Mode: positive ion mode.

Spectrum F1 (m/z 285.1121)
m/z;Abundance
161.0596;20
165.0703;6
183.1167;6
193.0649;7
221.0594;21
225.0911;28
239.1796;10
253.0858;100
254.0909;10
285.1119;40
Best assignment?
Best ion formula, uncertain: C17H17O4+. A better scan would help confirm this. Estimated probability 0.90. RT 3.7 min.
Peak assignments: 161.0596 = C10H9O2+ loss of C7H8O2; 165.0703 = C13H9+ loss of C4H8O4; 183.1167 = C14H15+ loss of C3H2O4; 193.0649 = C14H9O+ loss of C3H8O3; 221.0594 = C15H9O2+ loss of C2H8O2; 225.0911 = C15H13O2+ loss of C2H4O2; 253.0858 = C16H13O3+ loss of CH4O; 285.1119 = precursor

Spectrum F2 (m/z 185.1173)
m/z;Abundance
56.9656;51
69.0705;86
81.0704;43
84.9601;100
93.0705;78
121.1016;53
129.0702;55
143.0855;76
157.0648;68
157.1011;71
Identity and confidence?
Composition C10H17O3+; not identified further. A better scan would help confirm this. RT 3.7 min.

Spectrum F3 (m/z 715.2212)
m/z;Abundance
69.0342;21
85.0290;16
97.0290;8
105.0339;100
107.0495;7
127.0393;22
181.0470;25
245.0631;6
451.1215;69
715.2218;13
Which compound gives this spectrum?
Formula candidates: C33H40NaO16+ (score 0.72, explains 79%). Top candidate: [M+Na]+ of C33H40O16. If C33H40NaO16+: main product ions: 451.1215 C19H24NaO11+, 245.0631 C8H14NaO7+, 181.0470 C7H10NaO4+, 127.0393 C6H7O3+, 107.0495 C7H7O+, 105.0339 C7H5O+, 97.0290 C5H5O2+, 85.0290 C4H5O2+, 69.0342 C4H5O+. RT 3.7 min.

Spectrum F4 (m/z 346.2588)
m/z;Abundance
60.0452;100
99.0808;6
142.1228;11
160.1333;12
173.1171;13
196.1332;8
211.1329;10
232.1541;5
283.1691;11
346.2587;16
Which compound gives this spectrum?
Small ions: 160.1333 C8H18NO2+, 142.1228 C8H16NO+, 99.0808 C6H11O+. RT 3.7 min.

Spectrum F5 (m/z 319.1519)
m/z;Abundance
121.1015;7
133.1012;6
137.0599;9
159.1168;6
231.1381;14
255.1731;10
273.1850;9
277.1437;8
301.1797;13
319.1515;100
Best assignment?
Best ion formula, uncertain: C16H24NaO5+. Estimated probability 0.53. RT 3.7 min.
Peak assignments: 121.1015 = C9H13+ loss of C7H11NaO5; 133.1012 = C10H13+ loss of C6H11NaO5; 137.0599 = C8H9O2+ loss of C8H15NaO3; 159.1168 = C12H15+ loss of C4H9NaO5; 231.1381 = C15H19O2+ loss of CH5NaO3; 277.1437 = C16H21O4+ loss of H3NaO; 319.1515 = precursor

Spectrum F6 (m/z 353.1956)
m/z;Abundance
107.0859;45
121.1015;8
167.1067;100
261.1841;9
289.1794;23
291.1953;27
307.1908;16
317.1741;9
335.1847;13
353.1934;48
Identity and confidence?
Ion C19H29O6+, likely [M+H]+ of C19H28O6; structure open. Estimated probability 0.84. RT 3.8 min.
Peak assignments: 107.0859 = C8H11+; 121.1015 = C9H13+; 167.1067 = C10H15O2+ loss of C9H14O4; 291.1953 = C18H27O3+ loss of CH2O3; 307.1908 = C18H27O4+ loss of CH2O2; 353.1934 = precursor

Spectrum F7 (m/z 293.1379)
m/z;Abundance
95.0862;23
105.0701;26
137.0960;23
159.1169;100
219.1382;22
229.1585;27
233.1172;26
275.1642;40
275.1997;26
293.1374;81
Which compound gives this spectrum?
Composition C16H21O5+; not identified further. A better scan would help confirm this. Estimated probability 0.91. RT 3.8 min.
Peak assignments: 95.0862 = C7H11+ loss of C9H10O5; 105.0701 = C8H9+ loss of C8H12O5; 137.0960 = C9H13O+ loss of C7H8O4; 159.1169 = C12H15+ loss of C4H6O5; 219.1382 = C14H19O2+ loss of C2H2O3; 233.1172 = C14H17O3+ loss of C2H4O2; 293.1374 = precursor

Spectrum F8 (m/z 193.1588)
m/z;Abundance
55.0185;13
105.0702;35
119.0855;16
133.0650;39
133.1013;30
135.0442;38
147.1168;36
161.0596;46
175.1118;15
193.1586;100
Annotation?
Composition C13H21O+; not identified further. Possibly formed in the source. Estimated probability 1.00. RT 3.8 min.
Peak assignments: 55.0185 = C3H3O+ loss of C10H18; 105.0702 = C8H9+ loss of C5H12O; 119.0855 = C9H11+ loss of C4H10O; 133.1013 = C10H13+ loss of C3H8O; 147.1168 = C11H15+ loss of C2H6O; 193.1586 = precursor

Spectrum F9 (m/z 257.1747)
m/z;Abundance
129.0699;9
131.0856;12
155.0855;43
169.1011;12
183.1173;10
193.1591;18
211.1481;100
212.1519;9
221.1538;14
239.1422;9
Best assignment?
Best ion formula, uncertain: C14H25O4+. RT 3.8 min.

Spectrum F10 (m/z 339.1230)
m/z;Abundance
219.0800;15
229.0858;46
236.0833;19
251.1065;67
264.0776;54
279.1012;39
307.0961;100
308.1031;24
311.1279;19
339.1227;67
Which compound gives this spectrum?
Composition C20H19O5+; not identified further. RT 3.8 min.

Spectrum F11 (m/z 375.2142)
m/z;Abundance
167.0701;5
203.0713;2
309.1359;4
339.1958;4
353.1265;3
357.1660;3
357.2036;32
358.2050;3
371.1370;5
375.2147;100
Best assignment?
Ion C20H32NaO5+, likely [M+Na]+ of C20H32O5; structure open. A better scan would help confirm this. Estimated probability 0.89. RT 3.8 min.
Peak assignments: 167.0701 = C9H11O3+; 203.0713 = C12H11O3+ loss of C8H21NaO2; 357.2036 = C20H30NaO4+ loss of H2O; 375.2147 = precursor
Structure candidates for C20H32O5 [M+Na]+, most likely first: PGI2, CCCCCC(O)C=CC1C(O)CC2OC(=CCCCC(=O)O)CC21, p=44%; Prostaglandin E2, CCCCCC(O)C=CC1C(O)CC(=O)C1CC=CCCCC(=O)O, p=10%; PGD2 (LMFA03010004), CCCCCC(O)C=CC1C(=O)CC(O)C1CC=CCCCC(=O)O, p=4%; other, p=42%

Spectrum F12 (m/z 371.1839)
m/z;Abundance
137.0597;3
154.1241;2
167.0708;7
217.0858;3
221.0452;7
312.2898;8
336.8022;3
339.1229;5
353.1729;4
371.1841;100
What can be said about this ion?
Best ion formula, uncertain: C20H28NaO5+. A better scan would help confirm this. Estimated probability 0.76. RT 3.8 min.
Peak assignments: 137.0597 = C8H9O2+; 167.0708 = C9H11O3+; 217.0858 = C13H13O3+ loss of C7H15NaO2; 221.0452 = C11H9O5+ loss of C9H19Na; 353.1729 = C20H26NaO4+ loss of H2O; 371.1841 = precursor

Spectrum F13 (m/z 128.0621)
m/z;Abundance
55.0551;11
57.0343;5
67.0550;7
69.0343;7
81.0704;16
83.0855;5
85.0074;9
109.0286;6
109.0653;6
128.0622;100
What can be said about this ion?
Unknown. RT 3.8 min.

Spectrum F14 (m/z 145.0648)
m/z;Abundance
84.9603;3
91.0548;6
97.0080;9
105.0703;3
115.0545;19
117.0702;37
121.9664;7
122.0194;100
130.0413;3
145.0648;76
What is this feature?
Composition C10H9O+; not identified further. Possibly formed in the source. RT 3.8 min.

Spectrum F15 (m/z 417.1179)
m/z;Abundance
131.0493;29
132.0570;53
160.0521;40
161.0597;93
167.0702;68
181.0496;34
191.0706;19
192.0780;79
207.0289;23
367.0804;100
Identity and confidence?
Composition C21H21O9+; not identified further. Likely class: Coumarinolignans. Estimated probability 1.00. RT 3.9 min.
Peak assignments: 131.0493 = C9H7O+; 132.0570 = C9H8O+•; 160.0521 = C10H8O2+•; 161.0597 = C10H9O2+; 167.0702 = C9H11O3+; 181.0496 = C9H9O4+; 191.0706 = C11H11O3+; 192.0780 = C11H12O3+•; 207.0289 = C10H7O5+

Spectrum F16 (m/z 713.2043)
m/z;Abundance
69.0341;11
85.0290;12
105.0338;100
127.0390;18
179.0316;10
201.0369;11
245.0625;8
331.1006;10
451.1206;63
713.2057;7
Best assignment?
Small ions: 127.0390 C6H7O3+, 85.0290 C4H5O2+, 69.0341 C4H5O+. RT 3.9 min.

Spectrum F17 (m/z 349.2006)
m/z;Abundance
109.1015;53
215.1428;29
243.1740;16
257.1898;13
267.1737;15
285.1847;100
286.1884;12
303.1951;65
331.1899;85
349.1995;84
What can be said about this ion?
Neutral losses: H2O to 331.1899, CH2O2 to 303.1951, CH2O2 + H2O to 285.1847. Small ions: 109.1015 C8H13+. RT 3.9 min.

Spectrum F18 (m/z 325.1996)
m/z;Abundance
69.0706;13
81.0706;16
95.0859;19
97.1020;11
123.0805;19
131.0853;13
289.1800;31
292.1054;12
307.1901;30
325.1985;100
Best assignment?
Neutral losses: H2O to 307.1901, 2 H2O to 289.1800. Small ions: 131.0853 C10H11+, 123.0805 C8H11O+, 97.1020 C7H13+, 95.0859 C7H11+, 81.0706 C6H9+. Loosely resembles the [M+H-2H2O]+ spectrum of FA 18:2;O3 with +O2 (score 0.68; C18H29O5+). RT 3.9 min.

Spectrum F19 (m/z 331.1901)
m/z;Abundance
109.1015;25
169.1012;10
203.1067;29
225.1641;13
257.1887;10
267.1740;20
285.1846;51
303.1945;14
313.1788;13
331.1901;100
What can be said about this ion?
Ion C20H27O4+, likely [M+H]+ of C20H26O4; structure open. Estimated probability 0.82. RT 3.9 min.
Peak assignments: 109.1015 = C8H13+; 169.1012 = C13H13+ loss of C7H14O4; 203.1067 = C13H15O2+ loss of C7H12O2; 225.1641 = C17H21+ loss of C3H6O4; 331.1901 = precursor
Structure candidates for C20H26O4 [M+H]+, most likely first: 15-Hydroxy-7-oxodehydroabietic acid, CC(C)(O)c1ccc2c(c1)C(=O)CC1C(C)(C(=O)O)CCCC21C, p=9%; C=C1C(=O)C23CCC4C(C)(C(=O)O)CCCC4(C)C2=CCC1(O)C3, p=4%; other, p=87%

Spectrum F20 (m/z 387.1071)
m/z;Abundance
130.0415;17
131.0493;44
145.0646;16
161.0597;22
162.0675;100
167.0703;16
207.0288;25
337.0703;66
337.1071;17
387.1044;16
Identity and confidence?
Tentatively Cleomiscosin B, COc1cc(C2Oc3c(c(OC)cc4ccc(=O)oc34)OC2CO)ccc1O or a related isomer (C20H18O8, [M+H]+). Likely class: Coumarinolignans. Estimated probability 0.51. RT 3.9 min.
Peak assignments: 130.0415 = C9H6O+•; 131.0493 = C9H7O+; 145.0646 = C10H9O+; 161.0597 = C10H9O2+; 162.0675 = C10H10O2+•; 167.0703 = C9H11O3+; 207.0288 = C10H7O5+ loss of C10H12O3; 387.1044 = precursor
Structure candidates for C20H18O8 [M+H]+, most likely first: Cleomiscosin B, COc1cc(C2Oc3c(c(OC)cc4ccc(=O)oc34)OC2CO)ccc1O, p=15%; Cleomiscosin A, COc1cc(C2Oc3c(OC)cc4ccc(=O)oc4c3OC2CO)ccc1O, p=10%; other, p=75%

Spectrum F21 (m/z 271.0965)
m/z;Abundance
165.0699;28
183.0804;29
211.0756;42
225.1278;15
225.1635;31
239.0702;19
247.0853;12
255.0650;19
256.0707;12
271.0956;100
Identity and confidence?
Ion C16H15O4+, likely [M+H]+ of C16H14O4; structure open. Estimated probability 0.82. RT 3.9 min.
Peak assignments: 165.0699 = C13H9+ loss of C3H6O4; 183.0804 = C13H11O+ loss of C3H4O3; 211.0756 = C14H11O2+ loss of C2H4O2; 239.0702 = C15H11O3+ loss of CH4O; 255.0650 = C15H11O4+ loss of CH4; 271.0956 = precursor
Structure candidates for C16H14O4 [M+H]+, most likely first: Pterolinus B, COc1cc2oc(-c3ccc(O)cc3)c(C)c2cc1O, p=18%; 4-[(E)-2-(1,3-benzodioxol-5-yl)ethenyl]-2-methoxyphenol, COc1cc(C=Cc2ccc3c(c2)OCO3)ccc1O, p=8%; Dalbergione, 4-Methoxy-4'-Hydroxy-, C=CC(C1=CC(=O)C(OC)=CC1=O)c1ccc(O)cc1, p=4%; other, p=70%

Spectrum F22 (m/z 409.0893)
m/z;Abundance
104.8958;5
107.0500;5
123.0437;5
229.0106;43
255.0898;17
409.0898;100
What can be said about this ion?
Ion C20H18NaO8+, likely [M+Na]+ of C20H18O8; structure open. Likely class: Coumarinolignans. Estimated probability 0.87. RT 3.9 min.
Peak assignments: 107.0500 = C7H7O+; 123.0437 = C7H7O2+; 229.0106 = C10H6NaO5+ loss of C10H12O3; 409.0898 = precursor
Structure candidates for C20H18O8 [M+Na]+, most likely first: Cleomiscosin A, COc1cc(C2Oc3c(OC)cc4ccc(=O)oc4c3OC2CO)ccc1O, p=30%; Cleomiscosin B, COc1cc(C2Oc3c(c(OC)cc4ccc(=O)oc34)OC2CO)ccc1O, p=10%; COc1cc(C2Oc3c(c(CO)cc4ccc(=O)oc34)OC2CO)ccc1O, p=6%; COc1cc(C2Oc3c(CO)cc4ccc(=O)oc4c3OC2CO)ccc1O, p=5%; COc1cc(C2Oc3c(c(OC)cc4ccc(=O)oc34)OC2OC)ccc1O, p=4%; other, p=45%

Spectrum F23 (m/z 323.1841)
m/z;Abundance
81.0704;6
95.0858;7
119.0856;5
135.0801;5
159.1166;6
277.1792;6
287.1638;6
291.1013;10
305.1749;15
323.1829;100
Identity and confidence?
Neutral losses: H2O to 305.1749, 2 H2O to 287.1638, CH2O2 to 277.1792. Small ions: 119.0856 C9H11+, 95.0858 C7H11+, 81.0704 C6H9+. RT 3.9 min.

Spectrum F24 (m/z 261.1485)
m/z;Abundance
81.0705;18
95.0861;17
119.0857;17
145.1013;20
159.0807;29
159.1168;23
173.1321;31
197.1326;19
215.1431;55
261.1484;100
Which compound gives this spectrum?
Ion C16H21O3+, likely [M+H]+ of C16H20O3; structure open. Estimated probability 0.75. RT 4.0 min.
Peak assignments: 81.0705 = C6H9+ loss of C10H12O3; 95.0861 = C7H11+ loss of C9H10O3; 119.0857 = C9H11+ loss of C7H10O3; 145.1013 = C11H13+ loss of C5H8O3; 159.0807 = C11H11O+ loss of C5H10O2; 159.1168 = C12H15+ loss of C4H6O3; 173.1321 = C13H17+ loss of C3H4O3; 197.1326 = C15H17+ loss of CH2O2 + H2O; 215.1431 = C15H19O+ loss of CH2O2; 261.1484 = precursor

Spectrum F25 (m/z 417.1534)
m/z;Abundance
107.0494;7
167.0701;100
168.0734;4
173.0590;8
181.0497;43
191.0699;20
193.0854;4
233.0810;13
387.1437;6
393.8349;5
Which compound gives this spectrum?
[M+H-H2O]+ of C22H26O9; best candidate, uncertain: Ciwujiatone, COc1cc(C(=O)C2COC(c3cc(OC)c(O)c(OC)c3)C2CO)cc(OC)c1O. Likely class: Furanoid lignans. Estimated probability 0.59. RT 4.0 min.
Peak assignments: 107.0494 = C7H7O+; 167.0701 = C9H11O3+; 181.0497 = C9H9O4+; 191.0699 = C11H11O3+; 233.0810 = C13H13O4+ loss of C9H12O4; 387.1437 = C21H23O7+ loss of CH2O
Structure candidates for C22H26O9 [M+H-H2O]+, most likely first: Ciwujiatone, COc1cc(C(=O)C2COC(c3cc(OC)c(O)c(OC)c3)C2CO)cc(OC)c1O, p=59%; COc1cc(C2OCC3C2COC3(O)c2cc(OC)c(O)c(OC)c2)cc(OC)c1O (in silico), p=3%; other, p=38%

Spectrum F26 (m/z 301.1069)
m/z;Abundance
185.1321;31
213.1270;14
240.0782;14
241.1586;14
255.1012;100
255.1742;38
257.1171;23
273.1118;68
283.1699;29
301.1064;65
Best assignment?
Ion C17H17O5+, likely [M+H]+ of C17H16O5; structure open. Estimated probability 0.77. RT 4.0 min.
Peak assignments: 185.1321 = C14H17+ loss of C3O5; 213.1270 = C15H17O+ loss of C2O4; 240.0782 = C15H12O3+•; 255.1012 = C16H15O3+ loss of CH2O2; 257.1171 = C16H17O3+ loss of CO2; 301.1064 = precursor

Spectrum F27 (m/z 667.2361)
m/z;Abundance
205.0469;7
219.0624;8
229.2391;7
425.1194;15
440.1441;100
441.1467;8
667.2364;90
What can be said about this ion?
Tentatively COc1cc(C(O)C(CO)Oc2c(OC)cc(C3OCC4C(c5cc(OC)c(O)c(OC)c5)OCC34)cc2OC)cc(OC)c1O or a related isomer (C33H40O13, [M+Na]+). Likely class: Furanoid lignans. Estimated probability 0.52. RT 4.0 min.
Peak assignments: 205.0469 = C9H10NaO4+; 219.0624 = C10H12NaO4+; 440.1441 = C22H25NaO8+•; 667.2364 = precursor
Structure candidates for C33H40O13 [M+Na]+, most likely first: COc1cc(C(O)C(CO)Oc2c(OC)cc(C3OCC4C(c5cc(OC)c(O)c(OC)c5)OCC34)cc2OC)cc(OC)c1O, p=23%; COc1cc(C2OCC3C(c4cc(OC)c(OC(CO)C(O)c5ccc(OC)c(O)c5OC)c(OC)c4)OCC23)cc(OC)c1O, p=13%; other, p=64%

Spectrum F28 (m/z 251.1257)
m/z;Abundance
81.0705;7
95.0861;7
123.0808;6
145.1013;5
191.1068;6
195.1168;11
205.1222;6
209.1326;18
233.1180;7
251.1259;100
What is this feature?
Composition C12H20NaO4+; not identified further. Another ion of the same compound would help confirm this. Estimated probability 0.92. RT 4.0 min.
Peak assignments: 81.0705 = C6H9+ loss of C6H11NaO4; 95.0861 = C7H11+ loss of C5H9NaO4; 123.0808 = C8H11O+ loss of C4H9NaO3; 145.1013 = C11H13+ loss of CH7NaO4; 191.1068 = C12H15O2+ loss of H5NaO2; 251.1259 = precursor

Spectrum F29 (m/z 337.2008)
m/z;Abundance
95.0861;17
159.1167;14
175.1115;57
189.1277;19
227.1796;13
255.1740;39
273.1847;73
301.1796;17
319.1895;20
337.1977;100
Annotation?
Neutral losses: 2 H2O to 301.1796, CH2O2 + H2O to 273.1847. Small ions: 159.1167 C12H15+, 95.0861 C7H11+. RT 4.0 min.

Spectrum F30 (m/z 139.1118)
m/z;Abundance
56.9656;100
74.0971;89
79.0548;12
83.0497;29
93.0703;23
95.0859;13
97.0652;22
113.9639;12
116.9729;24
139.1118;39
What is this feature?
Ion C9H15O+, likely [M+H]+ of C9H14O; structure open. Much of the strong signal is not assigned to this ion. RT 4.0 min.

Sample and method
Instrument: Q Exactive
Study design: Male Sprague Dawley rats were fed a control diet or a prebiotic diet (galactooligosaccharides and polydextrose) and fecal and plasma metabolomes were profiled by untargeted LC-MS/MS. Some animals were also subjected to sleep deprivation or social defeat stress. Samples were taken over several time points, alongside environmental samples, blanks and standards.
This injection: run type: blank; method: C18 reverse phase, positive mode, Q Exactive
Study: ONR Primary - Stool and Plasma
